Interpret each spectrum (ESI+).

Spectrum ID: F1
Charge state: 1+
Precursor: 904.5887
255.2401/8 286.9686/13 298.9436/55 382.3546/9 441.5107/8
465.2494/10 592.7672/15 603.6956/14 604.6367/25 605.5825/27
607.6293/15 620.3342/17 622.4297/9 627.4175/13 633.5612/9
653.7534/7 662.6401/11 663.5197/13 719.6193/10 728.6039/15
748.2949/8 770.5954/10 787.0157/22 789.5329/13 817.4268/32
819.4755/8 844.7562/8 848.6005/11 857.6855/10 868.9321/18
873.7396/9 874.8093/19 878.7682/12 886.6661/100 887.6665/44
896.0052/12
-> Ion formula probably C47H87NO13P+. Much of the strong signal is not assigned to this ion. Retention 1868 s.

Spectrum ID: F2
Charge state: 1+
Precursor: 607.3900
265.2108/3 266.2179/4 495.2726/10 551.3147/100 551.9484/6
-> Ion formula probably C38H56O4P+. A better scan would help confirm this. Much of the strong signal is not assigned to this ion. Retention 1863 s.

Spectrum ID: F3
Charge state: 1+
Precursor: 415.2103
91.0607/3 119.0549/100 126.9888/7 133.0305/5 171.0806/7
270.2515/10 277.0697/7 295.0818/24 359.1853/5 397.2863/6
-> Ion formula probably C24H31O6+. A better scan would help confirm this. Retention 1869 s.

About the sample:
Source: Homo sapiens
MS platform: LTQ Orbitrap Velos
Preparation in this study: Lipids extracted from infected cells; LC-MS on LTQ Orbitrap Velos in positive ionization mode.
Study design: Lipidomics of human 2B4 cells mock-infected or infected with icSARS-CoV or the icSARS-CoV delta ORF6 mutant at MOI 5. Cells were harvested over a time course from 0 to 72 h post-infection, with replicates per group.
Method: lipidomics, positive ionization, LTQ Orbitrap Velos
Time: 12 h post-infection
Treatment: icSARS-CoV infection
Strain: 2B4
Dose: MOI 5
Material: cells
Study: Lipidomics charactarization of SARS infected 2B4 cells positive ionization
Keywords: proteomics
